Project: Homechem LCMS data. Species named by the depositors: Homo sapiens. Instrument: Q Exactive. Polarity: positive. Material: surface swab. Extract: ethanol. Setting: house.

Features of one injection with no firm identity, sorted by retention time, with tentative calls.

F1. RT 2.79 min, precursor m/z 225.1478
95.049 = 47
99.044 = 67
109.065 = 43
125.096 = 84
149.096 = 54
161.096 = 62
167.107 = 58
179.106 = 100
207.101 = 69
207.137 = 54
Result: Losses from the precursor: H2O to 207.137, C2H6O to 179.106. Ion C13H21O3+, likely [M+H]+ of C13H20O3; structure open.

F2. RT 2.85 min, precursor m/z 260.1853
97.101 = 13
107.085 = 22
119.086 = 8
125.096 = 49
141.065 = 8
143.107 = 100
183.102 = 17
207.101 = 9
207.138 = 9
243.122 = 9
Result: Main product ions: 143.107 C8H15O2+, 125.096 C8H13O+, 107.085 C8H11+. Ion C13H26NO4+, likely [M+NH4]+ of C13H22O4; structure open.

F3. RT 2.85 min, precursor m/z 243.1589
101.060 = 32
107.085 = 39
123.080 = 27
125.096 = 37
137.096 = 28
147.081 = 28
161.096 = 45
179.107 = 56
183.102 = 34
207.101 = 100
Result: Fragments: 179.107 C11H15O2+, 161.096 C11H13O+, 107.085 C8H11+. Ion C13H23O4+, likely [M+H]+ of C13H22O4; structure open.

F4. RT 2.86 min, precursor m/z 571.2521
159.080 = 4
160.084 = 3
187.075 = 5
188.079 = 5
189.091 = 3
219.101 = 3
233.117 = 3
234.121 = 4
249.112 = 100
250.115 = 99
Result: Formula: undetermined. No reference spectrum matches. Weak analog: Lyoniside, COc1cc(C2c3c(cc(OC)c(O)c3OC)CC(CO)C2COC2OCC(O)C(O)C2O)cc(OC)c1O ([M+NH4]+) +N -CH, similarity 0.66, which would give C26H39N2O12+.

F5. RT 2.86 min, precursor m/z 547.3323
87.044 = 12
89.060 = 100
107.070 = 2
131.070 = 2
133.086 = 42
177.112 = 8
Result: Assigned ions: 133.086 C6H13O3+, 89.060 C4H9O2+. [M+H]+ of C24H50O13, probably dodecaethylene glycol, OCCOCCOCCOCCOCCOCCOCCOCCOCCOCCOCCOCCO. Class: Organooxygen compounds.
Ranked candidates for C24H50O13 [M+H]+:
  dodecaethylene glycol, OCCOCCOCCOCCOCCOCCOCCOCCOCCOCCOCCOCCO: 0.84
  none of these: 0.16

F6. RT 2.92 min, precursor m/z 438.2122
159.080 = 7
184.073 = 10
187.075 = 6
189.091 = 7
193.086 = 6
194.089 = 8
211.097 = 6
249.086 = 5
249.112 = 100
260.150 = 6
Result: [M+NH4]+ of C22H28O8; best candidate, uncertain: Lyoniresinol, COc1cc(C2c3c(cc(OC)c(O)c3OC)CC(CO)C2CO)cc(OC)c1O.
Ranked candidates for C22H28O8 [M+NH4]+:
  Lyoniresinol, COc1cc(C2c3c(cc(OC)c(O)c3OC)CC(CO)C2CO)cc(OC)c1O: 0.51
  COc1cc(C2c3c(cc(OC)c(OC)c3O)CC(CO)C2CO)cc(OC)c1O: 0.03
  none of these: 0.46

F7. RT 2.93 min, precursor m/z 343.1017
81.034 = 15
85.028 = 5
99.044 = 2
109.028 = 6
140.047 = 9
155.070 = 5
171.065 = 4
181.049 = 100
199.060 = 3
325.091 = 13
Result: Losses from the precursor: H2O to 325.091, C6H10O5 to 181.049. Tentatively COc1cc(C(=O)OCC2OC(O)C(O)C(O)C2O)cc(OC)c1O or a related isomer (C15H20O10, [M+H-H2O]+).
Ranked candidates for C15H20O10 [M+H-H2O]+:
  COc1cc(C(=O)OCC2OC(O)C(O)C(O)C2O)cc(OC)c1O: 0.59
  Benzoic acid + 1O, 2MeO, O-Hex, COc1cc(C(=O)OC2OC(CO)C(O)C(O)C2O)cc(OC)c1O: 0.05
  none of these: 0.36

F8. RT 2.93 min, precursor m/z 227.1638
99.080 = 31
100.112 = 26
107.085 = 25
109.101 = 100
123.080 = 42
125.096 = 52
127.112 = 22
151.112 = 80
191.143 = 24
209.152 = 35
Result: Losses from the precursor: H2O to 209.152, 2 H2O to 191.143. Ion C13H23O3+, likely [M+H]+ of C13H22O3; structure open.
Ranked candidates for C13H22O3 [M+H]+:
  6,6-dimethyl-2,5,10-undecanetrione, CC(=O)CCCC(C)(C)C(=O)CCC(C)=O: 0.19
  none of these: 0.81

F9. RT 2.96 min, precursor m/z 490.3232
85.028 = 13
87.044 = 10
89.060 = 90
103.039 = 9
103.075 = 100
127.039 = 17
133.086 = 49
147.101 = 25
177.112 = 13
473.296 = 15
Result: Losses from the precursor: NH3 to 473.296. Peaks explained: 473.296 C21H45O11+, 147.101 C7H15O3+, 133.086 C6H13O3+, 127.039 C6H7O3+, 103.075 C5H11O2+, 89.060 C4H9O2+. [M+NH4]+ of C21H44O11, probably COCCOCCOCCOCCOCCOCCOCCOCCOCCOCCO.
Ranked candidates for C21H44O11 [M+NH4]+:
  COCCOCCOCCOCCOCCOCCOCCOCCOCCOCCO: 0.74
  none of these: 0.26

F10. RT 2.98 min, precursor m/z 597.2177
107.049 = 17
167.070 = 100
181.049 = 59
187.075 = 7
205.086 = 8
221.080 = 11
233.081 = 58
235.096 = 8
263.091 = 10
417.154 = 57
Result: Losses from the precursor: C6H12O6 to 417.154. Tentatively COc1cc(C(=O)C2COC(c3cc(OC)c(OC4OC(CO)C(O)C(O)C4O)c(OC)c3)C2CO)cc(OC)c1O or a related isomer (C28H36O14, [M+H]+). Class: Lignan glycosides.

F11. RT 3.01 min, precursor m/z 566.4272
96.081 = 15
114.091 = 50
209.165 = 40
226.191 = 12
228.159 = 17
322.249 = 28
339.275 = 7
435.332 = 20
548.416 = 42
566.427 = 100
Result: Losses from the precursor: H2O to 548.416. Fragment formulas: 548.416 C30H54N5O4+, 209.165 C12H21N2O+, 114.091 C6H12NO+. [M+H]+ of C30H55N5O5; best candidate, uncertain: O=C1CCCCCNC(=O)CCCCCNC(=O)CCCCCNC(=O)CCCCCNC(=O)CCCCCN1.
Ranked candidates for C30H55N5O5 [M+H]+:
  O=C1CCCCCNC(=O)CCCCCNC(=O)CCCCCNC(=O)CCCCCNC(=O)CCCCCN1: 0.58
  none of these: 0.42

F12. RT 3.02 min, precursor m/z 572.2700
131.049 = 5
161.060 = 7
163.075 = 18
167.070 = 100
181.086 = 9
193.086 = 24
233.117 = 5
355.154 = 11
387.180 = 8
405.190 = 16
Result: Fragment formulas: 193.086 C11H13O3+, 167.070 C9H11O3+. Tentatively Ssioriside, COc1cc(CC(CO)C(COC2OCC(O)C(O)C2O)Cc2cc(OC)c(O)c(OC)c2)cc(OC)c1O or a related isomer (C27H38O12, [M+NH4]+).
Ranked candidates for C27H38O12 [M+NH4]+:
  Ssioriside, COc1cc(CC(CO)C(COC2OCC(O)C(O)C2O)Cc2cc(OC)c(O)c(OC)c2)cc(OC)c1O: 0.69
  none of these: 0.31

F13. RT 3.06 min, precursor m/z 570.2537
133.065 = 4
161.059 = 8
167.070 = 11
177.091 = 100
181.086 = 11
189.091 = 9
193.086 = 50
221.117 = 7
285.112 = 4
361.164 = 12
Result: Fragments: 193.086 C11H13O3+, 177.091 C11H13O2+. Tentatively COc1cc(C2Oc3c(OC)cc(CCCO)cc3C2COC2OC(CO)C(O)C(O)C2O)cc(OC)c1O or a related isomer (C27H36O12, [M+NH4]+).
Ranked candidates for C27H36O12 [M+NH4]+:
  COc1cc(C2Oc3c(OC)cc(CCCO)cc3C2COC2OC(CO)C(O)C(O)C2O)cc(OC)c1O: 0.25
  none of these: 0.75

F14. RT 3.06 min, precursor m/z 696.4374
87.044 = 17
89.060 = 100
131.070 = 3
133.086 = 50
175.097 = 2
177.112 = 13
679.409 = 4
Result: Main product ions: 177.112 C8H17O4+, 133.086 C6H13O3+, 89.060 C4H9O2+, 87.044 C4H7O2+. [M+NH4]+ of C30H62O16, probably HO-PEG15-OH, OCCOCCOCCOCCOCCOCCOCCOCCOCCOCCOCCOCCOCCOCCOCCO.
Ranked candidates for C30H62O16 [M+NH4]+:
  HO-PEG15-OH, OCCOCCOCCOCCOCCOCCOCCOCCOCCOCCOCCOCCOCCOCCOCCO: 0.89
  none of these: 0.11

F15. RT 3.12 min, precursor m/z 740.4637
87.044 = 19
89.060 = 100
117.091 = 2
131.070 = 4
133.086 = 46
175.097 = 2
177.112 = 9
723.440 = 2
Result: Assigned ions: 133.086 C6H13O3+, 89.060 C4H9O2+. [M+NH4]+ of C32H66O17, probably HO-PEG16-OH, OCCOCCOCCOCCOCCOCCOCCOCCOCCOCCOCCOCCOCCOCCOCCOCCO.
Ranked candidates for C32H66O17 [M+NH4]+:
  HO-PEG16-OH, OCCOCCOCCOCCOCCOCCOCCOCCOCCOCCOCCOCCOCCOCCOCCOCCO: 0.84
  none of these: 0.16

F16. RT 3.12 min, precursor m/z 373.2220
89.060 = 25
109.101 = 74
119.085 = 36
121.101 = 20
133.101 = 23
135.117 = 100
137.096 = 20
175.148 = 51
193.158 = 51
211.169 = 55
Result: Losses from the precursor: C6H10O5 to 211.169, C6H12O6 to 193.158. Ion C19H33O7+, likely [M+H]+ of C19H32O7; structure open.
Ranked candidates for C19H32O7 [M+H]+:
  CC1=CC(=O)CC(C)(C)C1CCC(C)OC1OC(CO)C(O)C(O)C1O: 0.12
  none of these: 0.88

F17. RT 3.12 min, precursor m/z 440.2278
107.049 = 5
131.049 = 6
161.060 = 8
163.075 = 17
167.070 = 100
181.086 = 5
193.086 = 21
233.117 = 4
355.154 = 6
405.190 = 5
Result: [M+NH4]+ of C22H30O8; best candidate, uncertain: 5,5'-Dimethoxysecoisolariciresinol, COc1cc(CC(CO)C(CO)Cc2cc(OC)c(O)c(OC)c2)cc(OC)c1O.
Ranked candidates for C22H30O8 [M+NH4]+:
  5,5'-Dimethoxysecoisolariciresinol, COc1cc(CC(CO)C(CO)Cc2cc(OC)c(O)c(OC)c2)cc(OC)c1O: 0.54
  none of these: 0.46

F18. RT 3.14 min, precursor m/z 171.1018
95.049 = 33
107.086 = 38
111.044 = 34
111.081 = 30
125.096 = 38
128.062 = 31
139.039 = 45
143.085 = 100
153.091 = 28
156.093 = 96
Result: Losses from the precursor: H2O to 153.091, CH2O2 to 125.096, C2H4O2 to 111.081, CH2O2 + H2O to 107.086. Ion C9H15O3+, likely [M+H]+ of C9H14O3; structure open.

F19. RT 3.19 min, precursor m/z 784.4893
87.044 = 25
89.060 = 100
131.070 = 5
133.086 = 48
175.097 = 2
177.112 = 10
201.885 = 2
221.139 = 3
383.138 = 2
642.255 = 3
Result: Assigned ions: 133.086 C6H13O3+, 89.060 C4H9O2+, 87.044 C4H7O2+. [M+NH4]+ of C34H70O18, probably HO-PEG17-OH, OCCOCCOCCOCCOCCOCCOCCOCCOCCOCCOCCOCCOCCOCCOCCOCCOCCO.
Ranked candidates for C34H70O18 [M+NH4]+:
  HO-PEG17-OH, OCCOCCOCCOCCOCCOCCOCCOCCOCCOCCOCCOCCOCCOCCOCCOCCOCCO: 0.87
  none of these: 0.13

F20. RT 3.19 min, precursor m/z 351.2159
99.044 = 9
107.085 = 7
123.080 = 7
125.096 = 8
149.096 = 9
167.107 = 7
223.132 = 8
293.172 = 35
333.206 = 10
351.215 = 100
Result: Losses from the precursor: H2O to 333.206. Ion formula C20H31O5+; adduct and structure open.

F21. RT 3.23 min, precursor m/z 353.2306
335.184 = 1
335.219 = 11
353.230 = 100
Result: Losses from the precursor: H2O to 335.219. Ion formula probably C18H34NaO5+. This scan alone may not settle the call.

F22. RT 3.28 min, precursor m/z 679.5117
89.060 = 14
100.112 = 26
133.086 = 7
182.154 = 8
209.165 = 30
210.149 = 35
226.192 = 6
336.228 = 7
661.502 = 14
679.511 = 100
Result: Losses from the precursor: H2O to 661.502. Tentatively O=C1CCCCC(=O)NCCCCCCNC(=O)CCCCC(=O)NCCCCCCNC(=O)CCCCC(=O)NCCCCCCN1 or a related isomer (C36H66N6O6, [M+H]+).
Ranked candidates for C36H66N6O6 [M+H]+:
  O=C1CCCCC(=O)NCCCCCCNC(=O)CCCCC(=O)NCCCCCCNC(=O)CCCCC(=O)NCCCCCCN1: 0.35
  none of these: 0.65

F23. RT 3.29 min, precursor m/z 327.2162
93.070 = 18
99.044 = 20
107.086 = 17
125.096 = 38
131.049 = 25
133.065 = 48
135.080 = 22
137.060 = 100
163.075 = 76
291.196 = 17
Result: Losses from the precursor: 2 H2O to 291.196. Ion C18H31O5+, likely [M+H]+ of C18H30O5; structure open.

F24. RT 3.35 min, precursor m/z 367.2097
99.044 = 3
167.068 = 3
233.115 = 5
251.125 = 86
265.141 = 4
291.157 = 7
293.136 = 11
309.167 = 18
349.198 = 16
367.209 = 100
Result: Losses from the precursor: H2O to 349.198. Ion C18H32NaO6+, likely [M+Na]+ of C18H32O6; structure open.

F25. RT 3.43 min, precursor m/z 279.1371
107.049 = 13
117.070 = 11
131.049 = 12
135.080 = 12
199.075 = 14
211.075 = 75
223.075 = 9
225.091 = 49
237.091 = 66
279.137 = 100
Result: Losses from the precursor: C3H6 to 237.091, C4H8 to 223.075, C5H8 to 211.075. Main product ions: 237.091 C16H13O2+, 225.091 C15H13O2+, 211.075 C14H11O2+, 199.075 C13H11O2+. Ion C19H19O2+, likely [M+H]+ of C19H18O2; structure open.
Ranked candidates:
  Oc1ccc2cc1Oc1ccc(cc1)CCC=CC=CC2 as [M+H]+: 0.30
  Oc1ccc2cc1Oc1ccc(cc1)CCC=CC(O)CC2 as [M+H-H2O]+: 0.05
  none of these: 0.65

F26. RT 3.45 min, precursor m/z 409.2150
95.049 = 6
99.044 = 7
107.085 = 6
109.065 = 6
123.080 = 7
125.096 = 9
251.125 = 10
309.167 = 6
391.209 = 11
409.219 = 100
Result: By mass alone: 125.096 C8H13O+, 123.080 C8H11O+, 99.044 C5H7O2+. Formula: undetermined. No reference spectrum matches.

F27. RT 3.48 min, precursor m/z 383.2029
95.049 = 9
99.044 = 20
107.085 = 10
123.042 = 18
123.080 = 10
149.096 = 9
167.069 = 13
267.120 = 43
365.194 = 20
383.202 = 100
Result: Peaks explained: 365.194 C18H30NaO6+, 267.120 C12H20NaO5+, 123.042 C5H8NaO2+, 99.044 C5H7O2+. Ion C18H32NaO7+, likely [M+Na]+ of C18H32O7; structure open.

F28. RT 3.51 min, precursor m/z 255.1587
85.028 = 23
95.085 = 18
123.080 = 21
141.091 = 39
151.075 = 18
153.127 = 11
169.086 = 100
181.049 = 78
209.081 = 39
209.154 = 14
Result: Losses from the precursor: CH2O2 to 209.154. Ion C14H23O4+, likely [M+H]+ of C14H22O4; structure open.

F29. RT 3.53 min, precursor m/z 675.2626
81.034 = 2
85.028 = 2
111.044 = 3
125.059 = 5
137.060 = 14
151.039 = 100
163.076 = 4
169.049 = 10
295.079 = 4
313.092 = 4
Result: Tentatively COc1cc(CC(CO)C(CO)Cc2ccc(OC3OC(COC(=O)c4ccc(O)c(OC)c4)C(O)C(O)C3O)c(OC)c2)ccc1O or a related isomer (C34H42O14, [M+H]+). Class: Lignan glycosides.
Ranked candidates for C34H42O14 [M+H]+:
  COc1cc(CC(CO)C(CO)Cc2ccc(OC3OC(COC(=O)c4ccc(O)c(OC)c4)C(O)C(O)C3O)c(OC)c2)ccc1O: 0.41
  none of these: 0.59

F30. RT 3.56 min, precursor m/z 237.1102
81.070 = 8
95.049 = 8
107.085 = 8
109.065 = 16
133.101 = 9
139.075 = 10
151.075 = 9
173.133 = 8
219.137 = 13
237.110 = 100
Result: Ion formula probably C11H18NaO4+. This ion alone may not settle the call.
